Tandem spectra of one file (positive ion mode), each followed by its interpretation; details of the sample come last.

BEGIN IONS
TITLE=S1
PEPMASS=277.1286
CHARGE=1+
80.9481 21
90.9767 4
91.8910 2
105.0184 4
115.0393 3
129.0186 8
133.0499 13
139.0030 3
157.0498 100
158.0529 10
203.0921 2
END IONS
Likely Triethyl citrate, CCOC(=O)CC(O)(CC(=O)OCC)C(=O)OCC (C12H20O7, [M+H]+). Confidence 0.75. RT = 220 s.
Peaks: m/z 105.0184 C3H5O4+ | m/z 129.0186 C5H5O4+ | m/z 133.0499 C5H9O4+ | m/z 157.0498 C7H9O4+
Possible structures for C12H20O7 [M+H]+ (probability): 0.75 Triethyl citrate, CCOC(=O)CC(O)(CC(=O)OCC)C(=O)OCC | 0.25 other

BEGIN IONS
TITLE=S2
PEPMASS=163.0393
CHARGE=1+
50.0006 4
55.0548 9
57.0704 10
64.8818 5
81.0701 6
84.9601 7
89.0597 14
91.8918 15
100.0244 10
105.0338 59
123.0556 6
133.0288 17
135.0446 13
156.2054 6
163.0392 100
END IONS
C9H7O3+; most likely C9H6O3 as [M+H]+. No structure assigned. Confidence 0.72. RT = 221 s.
Peaks: m/z 105.0338 C7H5O+ (loss of C2H2O2) | m/z 133.0288 C8H5O2+ (loss of CH2O) | m/z 135.0446 C8H7O2+ (loss of CO) | m/z 163.0392 C9H7O3+ (precursor)

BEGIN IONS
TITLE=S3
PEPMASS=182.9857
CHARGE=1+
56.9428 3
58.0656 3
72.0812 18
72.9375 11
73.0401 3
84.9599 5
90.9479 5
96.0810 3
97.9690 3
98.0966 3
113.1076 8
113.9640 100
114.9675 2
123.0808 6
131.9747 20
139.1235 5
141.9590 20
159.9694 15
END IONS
Reads as inorganic or metal-containing ion. Confidence 0.80. RT = 223 s

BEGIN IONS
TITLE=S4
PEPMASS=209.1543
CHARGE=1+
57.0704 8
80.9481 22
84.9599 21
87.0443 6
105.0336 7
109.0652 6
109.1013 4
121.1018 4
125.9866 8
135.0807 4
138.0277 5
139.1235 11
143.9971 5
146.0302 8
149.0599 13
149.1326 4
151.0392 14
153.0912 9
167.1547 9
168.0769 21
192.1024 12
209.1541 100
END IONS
Best ion formula, uncertain: C13H21O2+. A better scan would help confirm this. Some main peaks are unassigned, so the spectrum may be mixed. RT = 225 s

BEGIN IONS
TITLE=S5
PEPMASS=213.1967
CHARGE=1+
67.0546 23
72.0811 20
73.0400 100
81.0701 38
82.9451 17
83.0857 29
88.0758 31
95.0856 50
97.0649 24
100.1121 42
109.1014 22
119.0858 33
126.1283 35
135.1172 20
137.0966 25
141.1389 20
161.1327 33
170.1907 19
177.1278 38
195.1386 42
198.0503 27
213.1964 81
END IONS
C12H25N2O+; most likely C12H24N2O as [M+H]+. No structure assigned. Confidence 0.84. RT = 225 s.
Peaks: m/z 67.0546 C5H7+ | m/z 72.0811 C4H10N+ | m/z 73.0400 C2H5N2O+ | m/z 81.0701 C6H9+ | m/z 83.0857 C6H11+ | m/z 88.0758 C4H10NO+ | m/z 95.0856 C7H11+ | m/z 97.0649 C6H9O+ | m/z 100.1121 C6H14N+ | m/z 109.1014 C8H13+ | m/z 126.1283 C8H16N+ (loss of C4H9NO) | m/z 135.1172 C10H15+ (loss of C2H10N2O) | m/z 141.1389 C8H17N2+ (loss of C4H8O) | m/z 170.1907 C11H24N+ (loss of HNCO) | m/z 213.1964 C12H25N2O+ (precursor)

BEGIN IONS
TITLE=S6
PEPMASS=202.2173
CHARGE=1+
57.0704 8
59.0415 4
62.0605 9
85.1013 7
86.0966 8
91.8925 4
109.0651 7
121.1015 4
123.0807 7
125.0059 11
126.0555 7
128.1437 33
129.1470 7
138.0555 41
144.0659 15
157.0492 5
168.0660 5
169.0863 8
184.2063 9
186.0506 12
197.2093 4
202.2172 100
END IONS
Best ion formula, uncertain: C12H28NO+. RT = 226 s

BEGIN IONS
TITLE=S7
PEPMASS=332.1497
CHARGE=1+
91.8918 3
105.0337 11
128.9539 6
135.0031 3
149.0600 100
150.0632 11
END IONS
Best ion formula, uncertain: C18H22NO5+. This ion alone may not settle the call. Confidence 0.80. RT = 227 s.
Peaks: m/z 105.0337 C7H5O+ | m/z 149.0600 C9H9O2+

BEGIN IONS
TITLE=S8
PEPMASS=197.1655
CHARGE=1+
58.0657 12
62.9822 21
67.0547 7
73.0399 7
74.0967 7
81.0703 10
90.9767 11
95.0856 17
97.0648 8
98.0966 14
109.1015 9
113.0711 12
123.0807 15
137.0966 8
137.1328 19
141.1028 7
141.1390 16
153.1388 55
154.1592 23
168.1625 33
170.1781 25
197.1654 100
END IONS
Best ion formula, uncertain: C11H21N2O+. Confidence 0.66. RT = 227 s.
Peaks: m/z 58.0657 C3H8N+ | m/z 67.0547 C5H7+ | m/z 73.0399 C2H5N2O+ | m/z 74.0967 C4H12N+ | m/z 81.0703 C6H9+ | m/z 95.0856 C7H11+ | m/z 97.0648 C6H9O+ | m/z 98.0966 C6H12N+ (loss of C5H9NO) | m/z 109.1015 C8H13+ (loss of C3H8N2O) | m/z 113.0711 C5H9N2O+ (loss of C6H12) | m/z 123.0807 C8H11O+ (loss of C3H10N2) | m/z 137.0966 C9H13O+ (loss of C2H8N2) | m/z 137.1328 C10H17+ (loss of CH4N2O) | m/z 141.1028 C7H13N2O+ (loss of C4H8) | m/z 141.1390 C8H17N2+ (loss of C3H4O) | m/z 153.1388 C9H17N2+ (loss of C2H4O) | m/z 154.1592 C10H20N+ (loss of HNCO) | m/z 197.1654 C11H21N2O+ (precursor)
Possible structures for C11H20N2O [M+H]+ (probability): 0.10 CC(C)=CCCC(C)=CCNC(N)=O (in silico) | 0.90 other

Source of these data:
Species: Homo sapiens
MS platform: Q Exactive
Material: serum
Study: U19 T1000 Serum Untargeted Metabolomics
MassIVE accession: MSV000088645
